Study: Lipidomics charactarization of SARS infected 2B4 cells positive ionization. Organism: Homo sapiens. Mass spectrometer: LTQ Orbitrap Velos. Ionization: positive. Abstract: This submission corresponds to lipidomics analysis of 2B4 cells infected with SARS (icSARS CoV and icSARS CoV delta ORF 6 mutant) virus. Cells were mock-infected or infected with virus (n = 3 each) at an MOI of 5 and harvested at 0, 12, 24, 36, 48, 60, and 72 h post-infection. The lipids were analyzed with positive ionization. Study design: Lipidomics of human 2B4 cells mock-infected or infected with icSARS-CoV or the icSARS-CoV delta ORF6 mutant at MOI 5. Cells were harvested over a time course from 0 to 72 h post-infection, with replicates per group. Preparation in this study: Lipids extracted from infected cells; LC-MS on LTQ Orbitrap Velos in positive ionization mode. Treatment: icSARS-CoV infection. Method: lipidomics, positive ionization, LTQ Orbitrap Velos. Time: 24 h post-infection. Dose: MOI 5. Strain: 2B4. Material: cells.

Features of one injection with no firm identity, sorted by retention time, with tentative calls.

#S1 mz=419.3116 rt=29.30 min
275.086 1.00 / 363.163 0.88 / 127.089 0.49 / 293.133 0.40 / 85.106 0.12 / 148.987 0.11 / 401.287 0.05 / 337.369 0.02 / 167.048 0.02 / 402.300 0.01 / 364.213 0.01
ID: Ion formula C26H43O4+; adduct and structure open. This scan alone may not settle the call. Much of the strong signal is not assigned to this ion.

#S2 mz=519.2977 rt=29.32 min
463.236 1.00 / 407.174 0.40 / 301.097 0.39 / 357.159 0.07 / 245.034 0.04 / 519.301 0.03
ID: Precursor loses C4H8 to 463.236. Tentative formulas, best first: C33H44O3P+ 0.37.

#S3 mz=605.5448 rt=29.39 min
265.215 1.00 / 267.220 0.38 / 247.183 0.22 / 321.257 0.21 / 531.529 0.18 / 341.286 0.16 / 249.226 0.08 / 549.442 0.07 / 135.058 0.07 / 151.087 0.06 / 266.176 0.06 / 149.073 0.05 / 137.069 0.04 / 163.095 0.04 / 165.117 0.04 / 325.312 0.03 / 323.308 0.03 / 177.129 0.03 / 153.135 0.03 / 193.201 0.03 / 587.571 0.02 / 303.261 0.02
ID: Ion formula C39H73O4+; adduct and structure open. This scan alone may not settle the call.

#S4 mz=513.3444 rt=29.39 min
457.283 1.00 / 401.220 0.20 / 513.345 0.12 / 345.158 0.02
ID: Ion formula probably C32H50O3P+. Confidence 0.72.
Fragment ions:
- 513.345 C32H50O3P+ precursor
- 457.283 C28H42O3P+ loss of C4H8
- 401.220 C24H34O3P+ loss of C8H16
Chance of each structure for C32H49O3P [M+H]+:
- CC(C)COp1oc2c(C(C)(C)C)cc(C(C)(C)C)cc2c2cc(C(C)(C)C)cc(C(C)(C)C)c2o1 12%
- CCCCOp1oc2c(C(C)(C)C)cc(C(C)(C)C)cc2c2cc(C(C)(C)C)cc(C(C)(C)C)c2o1 (in silico) 8%
- CC(C)COp1oc2c(CC(C)C)cc(CC(C)C)cc2c2cc(CC(C)C)cc(CC(C)C)c2o1 4%
- other 76%

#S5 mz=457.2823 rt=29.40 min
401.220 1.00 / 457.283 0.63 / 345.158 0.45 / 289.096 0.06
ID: Likely formula C28H41O3P ([M+H]+, ion C28H42O3P+). Confidence 0.71.
Fragment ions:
- 457.283 C28H42O3P+ precursor
- 401.220 C24H34O3P+ loss of C4H8
- 345.158 C20H26O3P+ loss of C8H16
- 289.096 C16H18O3P+ loss of C12H24
Chance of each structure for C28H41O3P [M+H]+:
- CC(C)(C)c1cc(C(C)(C)C)c2op(O)oc3c(C(C)(C)C)cc(C(C)(C)C)cc3c2c1 27%
- other 73%

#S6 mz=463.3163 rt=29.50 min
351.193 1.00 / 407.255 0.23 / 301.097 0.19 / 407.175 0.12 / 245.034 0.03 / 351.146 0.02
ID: Precursor loses C4H8 to 407.255. Tentative formulas, best first: C31H43O3+ 0.43.

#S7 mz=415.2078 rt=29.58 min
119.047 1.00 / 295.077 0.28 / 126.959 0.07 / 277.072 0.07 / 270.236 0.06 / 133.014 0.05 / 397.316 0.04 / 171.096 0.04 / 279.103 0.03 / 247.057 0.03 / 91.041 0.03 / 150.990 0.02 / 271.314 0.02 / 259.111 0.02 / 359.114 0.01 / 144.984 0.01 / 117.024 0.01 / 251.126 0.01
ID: Ion formula probably C24H31O6+. This scan alone may not settle the call. Much of the strong signal is not assigned to this ion.

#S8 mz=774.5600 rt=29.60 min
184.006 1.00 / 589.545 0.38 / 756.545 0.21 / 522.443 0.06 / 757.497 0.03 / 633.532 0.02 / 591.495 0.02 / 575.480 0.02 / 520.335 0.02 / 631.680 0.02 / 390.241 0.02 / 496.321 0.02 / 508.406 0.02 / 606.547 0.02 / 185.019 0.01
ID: Likely the lipid PS O-36:2 (C42H80NO9P, [M+H]+). Confidence 0.74.
Fragment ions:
- 756.545 C42H79NO8P+ loss of H2O

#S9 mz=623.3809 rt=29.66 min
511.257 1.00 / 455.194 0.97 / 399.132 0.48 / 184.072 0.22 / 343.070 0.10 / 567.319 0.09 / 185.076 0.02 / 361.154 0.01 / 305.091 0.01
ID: Tentative formulas, best first: C38H56O5P+ 0.40.

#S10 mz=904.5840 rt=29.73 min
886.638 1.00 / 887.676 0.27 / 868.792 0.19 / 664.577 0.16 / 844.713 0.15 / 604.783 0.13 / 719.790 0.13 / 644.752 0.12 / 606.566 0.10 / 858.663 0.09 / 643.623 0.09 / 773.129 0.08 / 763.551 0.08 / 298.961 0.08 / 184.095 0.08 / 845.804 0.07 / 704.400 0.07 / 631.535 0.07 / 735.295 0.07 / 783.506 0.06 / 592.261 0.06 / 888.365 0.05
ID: Ion formula probably C47H87NO13P+. Much of the strong signal is not assigned to this ion.

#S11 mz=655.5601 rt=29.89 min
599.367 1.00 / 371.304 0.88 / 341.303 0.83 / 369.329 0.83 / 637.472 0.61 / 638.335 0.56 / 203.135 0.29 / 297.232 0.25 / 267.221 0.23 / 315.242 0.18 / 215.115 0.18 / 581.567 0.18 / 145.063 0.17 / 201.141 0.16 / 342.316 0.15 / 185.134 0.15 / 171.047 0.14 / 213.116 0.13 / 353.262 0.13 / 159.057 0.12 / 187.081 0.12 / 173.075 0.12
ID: Ion formula C43H75O4+; adduct and structure open. This scan alone may not settle the call. Much of the strong signal is not assigned to this ion.

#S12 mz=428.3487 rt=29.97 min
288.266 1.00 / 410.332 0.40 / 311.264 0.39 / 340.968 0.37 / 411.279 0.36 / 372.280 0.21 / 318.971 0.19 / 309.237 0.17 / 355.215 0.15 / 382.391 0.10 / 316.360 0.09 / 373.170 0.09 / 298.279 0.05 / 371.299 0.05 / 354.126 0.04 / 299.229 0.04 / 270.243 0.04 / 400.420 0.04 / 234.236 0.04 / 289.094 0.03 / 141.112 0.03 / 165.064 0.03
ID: Ion formula probably C28H46NO2+.

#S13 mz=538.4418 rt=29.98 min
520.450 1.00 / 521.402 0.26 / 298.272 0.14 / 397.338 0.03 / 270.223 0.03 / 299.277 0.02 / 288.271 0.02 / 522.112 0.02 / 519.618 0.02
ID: Ion formula probably C32H60NO5+. This scan alone may not settle the call. Much of the strong signal is not assigned to this ion.

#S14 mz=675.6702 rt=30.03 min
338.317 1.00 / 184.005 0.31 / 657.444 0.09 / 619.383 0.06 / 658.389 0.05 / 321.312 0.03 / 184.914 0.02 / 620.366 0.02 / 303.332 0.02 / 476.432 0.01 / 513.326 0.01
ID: Ion formula probably C44H87N2O2+. This scan alone may not settle the call. Confidence 0.72.

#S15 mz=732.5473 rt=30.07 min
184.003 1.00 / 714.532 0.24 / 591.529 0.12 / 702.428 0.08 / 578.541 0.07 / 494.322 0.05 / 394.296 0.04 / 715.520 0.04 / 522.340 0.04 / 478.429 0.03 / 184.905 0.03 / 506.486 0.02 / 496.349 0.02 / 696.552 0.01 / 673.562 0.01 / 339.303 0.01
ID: Ion formula probably C40H79NO8P+. This scan alone may not settle the call.

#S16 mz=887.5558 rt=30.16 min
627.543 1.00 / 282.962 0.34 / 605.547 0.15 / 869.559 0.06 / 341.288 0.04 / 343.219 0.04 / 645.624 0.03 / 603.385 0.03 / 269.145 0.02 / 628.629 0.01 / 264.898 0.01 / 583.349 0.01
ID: Tentatively the lipid PI 38:4 (C47H83O13P, [M+H]+). This scan alone may not settle the call. Confidence 0.69.
Fragment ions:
- 605.547 C39H73O4+

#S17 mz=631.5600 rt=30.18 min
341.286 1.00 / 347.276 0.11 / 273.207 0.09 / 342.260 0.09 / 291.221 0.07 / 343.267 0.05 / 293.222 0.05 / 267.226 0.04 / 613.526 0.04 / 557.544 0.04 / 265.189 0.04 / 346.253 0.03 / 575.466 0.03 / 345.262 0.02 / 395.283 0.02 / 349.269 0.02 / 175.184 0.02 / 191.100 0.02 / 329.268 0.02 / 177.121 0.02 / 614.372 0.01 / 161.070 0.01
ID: Ion formula C41H75O4+; adduct and structure open. This scan alone may not settle the call.

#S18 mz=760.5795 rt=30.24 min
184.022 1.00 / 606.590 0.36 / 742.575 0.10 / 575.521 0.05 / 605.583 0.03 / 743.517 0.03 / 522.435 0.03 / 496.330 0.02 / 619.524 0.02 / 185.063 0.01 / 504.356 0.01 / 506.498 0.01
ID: Ion formula probably C42H83NO8P+. This scan alone may not settle the call. Confidence 0.68.
Fragment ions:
- 184.022 C7H6NO5+

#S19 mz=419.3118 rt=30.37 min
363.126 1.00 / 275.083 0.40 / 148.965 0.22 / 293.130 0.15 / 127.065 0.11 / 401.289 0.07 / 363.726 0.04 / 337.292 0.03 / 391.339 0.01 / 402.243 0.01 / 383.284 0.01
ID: Ion formula probably C26H43O4+. Much of the strong signal is not assigned to this ion.

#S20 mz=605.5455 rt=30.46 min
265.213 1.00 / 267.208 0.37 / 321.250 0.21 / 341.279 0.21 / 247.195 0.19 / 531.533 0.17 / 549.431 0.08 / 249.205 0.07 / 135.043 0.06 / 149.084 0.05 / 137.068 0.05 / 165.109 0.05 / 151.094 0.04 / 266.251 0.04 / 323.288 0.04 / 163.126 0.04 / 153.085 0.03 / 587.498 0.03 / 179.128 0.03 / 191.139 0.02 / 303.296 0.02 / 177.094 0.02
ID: Ion formula C39H73O4+; adduct and structure open. This scan alone may not settle the call.

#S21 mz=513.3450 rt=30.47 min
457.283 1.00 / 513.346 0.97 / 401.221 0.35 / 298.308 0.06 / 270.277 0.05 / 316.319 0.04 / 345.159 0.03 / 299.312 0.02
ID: Ion formula probably C32H50O3P+. Confidence 0.72.
Fragment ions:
- 513.346 C32H50O3P+ precursor
- 457.283 C28H42O3P+ loss of C4H8
- 401.221 C24H34O3P+ loss of C8H16
Chance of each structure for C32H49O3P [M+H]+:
- CC(C)COp1oc2c(C(C)(C)C)cc(C(C)(C)C)cc2c2cc(C(C)(C)C)cc(C(C)(C)C)c2o1 12%
- CCCCOp1oc2c(C(C)(C)C)cc(C(C)(C)C)cc2c2cc(C(C)(C)C)cc(C(C)(C)C)c2o1 (in silico) 8%
- CC(C)COp1oc2c(CC(C)C)cc(CC(C)C)cc2c2cc(CC(C)C)cc(CC(C)C)c2o1 4%
- other 76%

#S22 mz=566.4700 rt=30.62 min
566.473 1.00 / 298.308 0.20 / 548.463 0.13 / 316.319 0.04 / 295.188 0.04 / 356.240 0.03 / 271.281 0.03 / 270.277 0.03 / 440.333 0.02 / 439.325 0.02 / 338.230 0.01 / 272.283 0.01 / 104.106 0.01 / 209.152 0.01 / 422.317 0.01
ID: Tentative formulas, best first: C32H65NNaO5+ 0.13.
